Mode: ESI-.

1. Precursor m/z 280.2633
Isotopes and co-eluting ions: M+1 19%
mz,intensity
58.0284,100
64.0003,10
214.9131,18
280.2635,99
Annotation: Best ion formula, uncertain: C18H34NO-. It comes off at 1486 s. Energy setting: 35.

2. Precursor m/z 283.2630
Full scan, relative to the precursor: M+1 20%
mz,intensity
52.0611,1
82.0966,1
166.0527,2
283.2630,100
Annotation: Ion formula C18H35O2-; adduct and structure open. It comes off at 1542 s. Energy setting: 35.

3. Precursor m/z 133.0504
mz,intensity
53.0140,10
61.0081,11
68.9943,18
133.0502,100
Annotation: Best ion formula, uncertain: C5H9O4-. The spectrum may be mixed. It comes off at 1464 s. Energy setting: 35.

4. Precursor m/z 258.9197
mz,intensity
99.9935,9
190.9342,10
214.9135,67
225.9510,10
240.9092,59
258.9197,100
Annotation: Likely inorganic or metal-containing ion. This scan alone may not settle the call. It comes off at 1472 s. Energy setting: 35.

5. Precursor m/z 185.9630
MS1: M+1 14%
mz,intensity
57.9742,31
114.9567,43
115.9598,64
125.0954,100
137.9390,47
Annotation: Likely inorganic or metal-containing ion. It comes off at 1535 s. Energy setting: 35.

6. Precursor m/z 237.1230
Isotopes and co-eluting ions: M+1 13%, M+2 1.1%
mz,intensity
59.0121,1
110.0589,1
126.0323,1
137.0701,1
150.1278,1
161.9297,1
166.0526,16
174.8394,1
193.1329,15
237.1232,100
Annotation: Best ion formula, uncertain: C12H17N2O3-. It comes off at 1471 s. Energy setting: 35.

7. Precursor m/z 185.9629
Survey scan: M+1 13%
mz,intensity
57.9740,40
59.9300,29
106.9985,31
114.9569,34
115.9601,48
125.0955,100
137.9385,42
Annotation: Likely inorganic or metal-containing ion. It comes off at 1496 s. Energy setting: 35.

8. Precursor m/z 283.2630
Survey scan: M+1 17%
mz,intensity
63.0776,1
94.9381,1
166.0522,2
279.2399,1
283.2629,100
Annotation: Ion formula C18H35O2-; adduct and structure open. It comes off at 1517 s. Energy setting: 35.

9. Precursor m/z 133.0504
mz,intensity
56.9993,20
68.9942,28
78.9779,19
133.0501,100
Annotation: Best ion formula, uncertain: C5H9O4-. The spectrum may be mixed. It comes off at 1538 s. Energy setting: 35.

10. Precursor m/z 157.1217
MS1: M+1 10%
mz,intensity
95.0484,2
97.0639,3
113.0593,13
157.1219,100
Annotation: Ion formula C9H17O2-; adduct and structure open. This scan alone may not settle the call. It comes off at 1482 s. Energy setting: 35.

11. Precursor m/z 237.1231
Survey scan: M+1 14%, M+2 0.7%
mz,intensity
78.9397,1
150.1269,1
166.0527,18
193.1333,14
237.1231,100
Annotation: Best ion formula, uncertain: C12H17N2O3-. It comes off at 1545 s. Energy setting: 35.

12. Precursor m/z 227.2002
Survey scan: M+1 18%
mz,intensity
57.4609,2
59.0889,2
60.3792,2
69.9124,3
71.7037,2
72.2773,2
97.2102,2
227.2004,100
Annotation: Best ion formula, uncertain: C14H27O2-. This scan alone may not settle the call. It comes off at 1475 s. Energy setting: 35.

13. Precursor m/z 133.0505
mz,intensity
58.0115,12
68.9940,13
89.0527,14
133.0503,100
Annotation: Best ion formula, uncertain: C5H9O4-. The spectrum may be mixed. It comes off at 1514 s. Energy setting: 35.

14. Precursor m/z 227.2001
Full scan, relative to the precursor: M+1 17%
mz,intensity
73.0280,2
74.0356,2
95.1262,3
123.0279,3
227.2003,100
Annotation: Best ion formula, uncertain: C14H27O2-. It comes off at 1450 s. Energy setting: 35.

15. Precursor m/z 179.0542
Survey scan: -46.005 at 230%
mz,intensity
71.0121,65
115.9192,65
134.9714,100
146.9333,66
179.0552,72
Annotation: Best ion formula, uncertain: C6H11O6-. This ion alone may not settle the call. Some main peaks are unassigned, so the spectrum may be mixed. It comes off at 1471 s. Energy setting: 35.

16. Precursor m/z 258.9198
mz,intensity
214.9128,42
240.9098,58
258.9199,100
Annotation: Likely inorganic or metal-containing ion. This scan alone may not settle the call. It comes off at 1496 s. Energy setting: 35.

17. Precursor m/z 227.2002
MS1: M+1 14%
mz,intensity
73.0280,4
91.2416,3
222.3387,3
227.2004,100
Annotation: Best ion formula, uncertain: C14H27O2-. This scan alone may not settle the call. It comes off at 1524 s. Energy setting: 35.

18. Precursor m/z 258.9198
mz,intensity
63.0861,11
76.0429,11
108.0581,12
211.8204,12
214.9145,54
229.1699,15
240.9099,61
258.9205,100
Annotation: Likely inorganic or metal-containing ion. This scan alone may not settle the call. It comes off at 1525 s. Energy setting: 35.

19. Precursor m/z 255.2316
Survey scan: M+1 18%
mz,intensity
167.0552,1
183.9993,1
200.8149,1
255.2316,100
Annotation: Best ion formula, uncertain: C16H31O2-. It comes off at 1475 s. Energy setting: 35.

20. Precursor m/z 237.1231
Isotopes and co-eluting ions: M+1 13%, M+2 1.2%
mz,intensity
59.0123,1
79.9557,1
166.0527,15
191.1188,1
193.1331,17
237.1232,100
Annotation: Best ion formula, uncertain: C12H17N2O3-. This scan alone may not settle the call. It comes off at 1521 s. Energy setting: 35.

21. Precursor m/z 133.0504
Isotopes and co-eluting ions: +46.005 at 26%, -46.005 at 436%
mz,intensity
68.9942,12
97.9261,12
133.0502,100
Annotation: Ion formula C5H9O4-; adduct and structure open. This scan alone may not settle the call. It comes off at 1489 s. Energy setting: 35.

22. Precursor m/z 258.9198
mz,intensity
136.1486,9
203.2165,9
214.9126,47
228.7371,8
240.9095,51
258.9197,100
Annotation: Likely inorganic or metal-containing ion. It comes off at 1447 s. Energy setting: 35.

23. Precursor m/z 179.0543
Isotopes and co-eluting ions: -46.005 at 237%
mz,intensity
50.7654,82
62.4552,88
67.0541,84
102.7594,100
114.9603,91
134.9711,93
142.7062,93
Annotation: Best ion formula, uncertain: C6H11O6-. This ion alone may not settle the call. Some main peaks are unassigned, so the spectrum may be mixed. It comes off at 1521 s. Energy setting: 35.

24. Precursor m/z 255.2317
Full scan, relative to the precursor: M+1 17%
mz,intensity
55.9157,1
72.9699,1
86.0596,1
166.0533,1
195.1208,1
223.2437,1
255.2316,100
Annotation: Best ion formula, uncertain: C16H31O2-. It comes off at 1500 s. Energy setting: 35.

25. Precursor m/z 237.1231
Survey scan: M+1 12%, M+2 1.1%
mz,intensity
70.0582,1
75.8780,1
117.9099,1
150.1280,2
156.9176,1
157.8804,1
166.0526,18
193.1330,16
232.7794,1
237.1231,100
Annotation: Best ion formula, uncertain: C12H17N2O3-. It comes off at 1447 s. Energy setting: 35.

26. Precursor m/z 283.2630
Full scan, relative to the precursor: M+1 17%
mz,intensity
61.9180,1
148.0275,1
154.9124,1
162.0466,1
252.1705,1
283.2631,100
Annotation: Ion formula C18H35O2-; adduct and structure open. It comes off at 1443 s. Energy setting: 35.

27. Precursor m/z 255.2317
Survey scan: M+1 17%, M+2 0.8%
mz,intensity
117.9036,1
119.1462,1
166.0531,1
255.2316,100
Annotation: Ion formula C16H31O2-; adduct and structure open. It comes off at 1450 s. Energy setting: 35.

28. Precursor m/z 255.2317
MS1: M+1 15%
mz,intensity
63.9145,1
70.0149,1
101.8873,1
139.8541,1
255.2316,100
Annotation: Ion formula C16H31O2-; adduct and structure open. It comes off at 1524 s. Energy setting: 35.

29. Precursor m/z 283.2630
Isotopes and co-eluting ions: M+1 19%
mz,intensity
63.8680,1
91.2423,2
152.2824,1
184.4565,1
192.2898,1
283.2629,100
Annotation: Ion formula C18H35O2-; adduct and structure open. This scan alone may not settle the call. It comes off at 1493 s. Energy setting: 35.

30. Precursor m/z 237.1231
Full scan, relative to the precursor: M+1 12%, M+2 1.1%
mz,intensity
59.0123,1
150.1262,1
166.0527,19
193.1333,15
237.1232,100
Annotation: Best ion formula, uncertain: C12H17N2O3-. It comes off at 1496 s. Energy setting: 35.

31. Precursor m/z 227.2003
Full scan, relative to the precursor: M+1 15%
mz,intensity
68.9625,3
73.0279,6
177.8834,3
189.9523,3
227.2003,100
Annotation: Best ion formula, uncertain: C14H27O2-. It comes off at 1500 s. Energy setting: 35.

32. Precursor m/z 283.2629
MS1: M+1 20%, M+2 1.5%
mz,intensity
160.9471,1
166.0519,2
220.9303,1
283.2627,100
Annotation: Ion formula C18H35O2-; adduct and structure open. It comes off at 1468 s. Energy setting: 35.

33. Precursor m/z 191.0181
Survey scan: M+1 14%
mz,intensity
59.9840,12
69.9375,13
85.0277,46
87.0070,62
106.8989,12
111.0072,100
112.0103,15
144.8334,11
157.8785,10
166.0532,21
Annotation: Ion formula C6H7O7-; adduct and structure open. This scan alone may not settle the call. Some main peaks are unassigned, so the spectrum may be mixed. It comes off at 1457 s. Energy setting: 35.

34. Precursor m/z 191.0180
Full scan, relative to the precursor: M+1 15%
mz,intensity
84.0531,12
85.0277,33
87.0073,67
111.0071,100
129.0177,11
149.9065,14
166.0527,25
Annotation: Ion formula C6H7O7-; adduct and structure open. This scan alone may not settle the call. Some main peaks are unassigned, so the spectrum may be mixed. It comes off at 1486 s. Energy setting: 35.

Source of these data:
Sample origin: Mus musculus
Instrument: Thermo Q Exactive Orbitrap
Study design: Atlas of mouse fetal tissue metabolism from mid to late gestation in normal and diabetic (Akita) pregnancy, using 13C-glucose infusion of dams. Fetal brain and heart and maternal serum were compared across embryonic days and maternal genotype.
Treatment: 13C-glucose infusion of dam for 3 hours
Health: diabetic pregnancy (hyperglycemic)
Time: embryonic day 12
Material: maternal serum
Genotype: Akita diabetic dam
Data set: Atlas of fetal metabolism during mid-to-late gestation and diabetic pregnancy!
